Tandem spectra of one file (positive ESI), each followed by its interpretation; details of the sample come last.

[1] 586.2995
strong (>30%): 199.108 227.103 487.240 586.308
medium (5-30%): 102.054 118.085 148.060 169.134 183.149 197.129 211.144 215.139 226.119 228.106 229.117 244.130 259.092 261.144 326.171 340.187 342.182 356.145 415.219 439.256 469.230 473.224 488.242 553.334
Low-mass fragments fit 118.085 C5H12NO2+, 102.054 C4H8NO2+. Elutes at 4.3 min.

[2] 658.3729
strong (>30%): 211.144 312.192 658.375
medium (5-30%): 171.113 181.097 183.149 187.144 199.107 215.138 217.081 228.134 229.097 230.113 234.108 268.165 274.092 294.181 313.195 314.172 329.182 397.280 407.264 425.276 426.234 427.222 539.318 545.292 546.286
Ion C29H52N7O10+, likely [M+H]+ of C29H51N7O10; structure open. Elutes at 4.5 min.

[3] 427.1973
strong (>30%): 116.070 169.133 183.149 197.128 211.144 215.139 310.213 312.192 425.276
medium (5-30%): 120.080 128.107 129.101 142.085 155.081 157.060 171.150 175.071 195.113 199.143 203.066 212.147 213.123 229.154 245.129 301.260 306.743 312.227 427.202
Low-mass fragments fit 116.070 C5H10NO2+. Elutes at 4.6 min.

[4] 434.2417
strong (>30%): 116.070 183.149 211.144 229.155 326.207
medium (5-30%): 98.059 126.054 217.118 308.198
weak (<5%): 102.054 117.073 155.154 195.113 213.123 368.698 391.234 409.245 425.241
Formula candidates: C26H32N3O3+ (90% of fragment height). Low-mass fragments fit 116.070 C5H10NO2+. Elutes at 5.0 min.

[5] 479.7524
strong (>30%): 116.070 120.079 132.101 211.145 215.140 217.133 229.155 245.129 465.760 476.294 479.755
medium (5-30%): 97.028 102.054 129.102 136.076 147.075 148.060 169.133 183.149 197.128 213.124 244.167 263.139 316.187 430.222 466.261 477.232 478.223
Low-mass fragments fit 116.070 C5H10NO2+, 102.054 C4H8NO2+. Elutes at 5.5 min.

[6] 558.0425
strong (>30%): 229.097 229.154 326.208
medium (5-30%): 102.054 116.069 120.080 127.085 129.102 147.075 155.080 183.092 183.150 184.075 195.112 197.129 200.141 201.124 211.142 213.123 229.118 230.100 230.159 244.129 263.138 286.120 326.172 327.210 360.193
Low-mass fragments fit 116.069 C5H10NO2+, 102.054 C4H8NO2+. Elutes at 5.5 min.

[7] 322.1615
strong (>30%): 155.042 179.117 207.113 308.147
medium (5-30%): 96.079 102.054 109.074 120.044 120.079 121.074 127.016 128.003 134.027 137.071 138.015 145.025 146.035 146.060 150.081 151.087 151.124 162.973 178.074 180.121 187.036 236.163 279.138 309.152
Low-mass fragments fit 151.124 C9H15N2+, 102.054 C4H8NO2+. Elutes at 6.5 min.

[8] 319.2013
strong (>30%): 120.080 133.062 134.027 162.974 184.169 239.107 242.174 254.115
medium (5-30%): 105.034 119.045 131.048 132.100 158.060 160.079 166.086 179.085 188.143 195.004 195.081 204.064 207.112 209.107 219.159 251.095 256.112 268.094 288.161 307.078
Losses from the precursor: CH5N to 288.161. Elutes at 6.6 min.

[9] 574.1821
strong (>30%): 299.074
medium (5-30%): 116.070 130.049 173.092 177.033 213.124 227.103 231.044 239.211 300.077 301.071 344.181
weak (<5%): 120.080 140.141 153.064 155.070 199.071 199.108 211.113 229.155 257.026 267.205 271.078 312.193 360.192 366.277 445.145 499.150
Low-mass fragments fit 116.070 C5H10NO2+. Elutes at 7.0 min.

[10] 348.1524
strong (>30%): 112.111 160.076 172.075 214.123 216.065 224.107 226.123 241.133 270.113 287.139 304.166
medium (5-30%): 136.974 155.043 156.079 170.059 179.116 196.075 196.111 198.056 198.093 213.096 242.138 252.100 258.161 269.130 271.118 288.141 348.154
Likely calcium adduct ion: CaC11H29N2O6Na+. Elutes at 7.3 min.

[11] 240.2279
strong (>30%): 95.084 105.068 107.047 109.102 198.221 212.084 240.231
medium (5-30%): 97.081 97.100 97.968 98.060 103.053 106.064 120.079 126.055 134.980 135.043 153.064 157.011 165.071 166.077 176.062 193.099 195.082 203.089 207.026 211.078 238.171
Low-mass fragments fit 97.100 C7H13+. Elutes at 8.2 min.

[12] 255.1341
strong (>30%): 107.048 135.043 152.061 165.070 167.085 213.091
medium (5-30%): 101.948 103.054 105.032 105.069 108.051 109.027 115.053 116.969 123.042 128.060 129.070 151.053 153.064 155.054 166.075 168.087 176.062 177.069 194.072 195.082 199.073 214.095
Formula candidates: C17H19O2+ (80% of fragment height). Elutes at 8.2 min.

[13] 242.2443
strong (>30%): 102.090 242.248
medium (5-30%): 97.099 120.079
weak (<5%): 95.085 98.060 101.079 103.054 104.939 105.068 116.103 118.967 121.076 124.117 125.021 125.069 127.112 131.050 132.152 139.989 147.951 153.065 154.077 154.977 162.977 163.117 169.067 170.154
Formula candidates: C15H32NO+ (55% of fragment height). Low-mass fragments fit 97.099 C7H13+. Elutes at 11.6 min.

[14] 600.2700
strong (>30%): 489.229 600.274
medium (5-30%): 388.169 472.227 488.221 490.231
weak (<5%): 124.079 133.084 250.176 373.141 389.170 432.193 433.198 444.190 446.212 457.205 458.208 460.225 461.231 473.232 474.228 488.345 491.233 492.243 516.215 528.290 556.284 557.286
Formula candidates: C39H38NO5+ (97% of fragment height). Elutes at 13.3 min.

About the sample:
Species: Photorhabdus or Xenorhabdus
Instrument: impact
Preparation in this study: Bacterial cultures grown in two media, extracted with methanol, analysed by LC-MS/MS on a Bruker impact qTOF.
Material: bacterial culture extract
Extract: methanol
Method: Bruker impact qTOF LC-MS/MS
Study: PhotoXeno Thai screen
Accession: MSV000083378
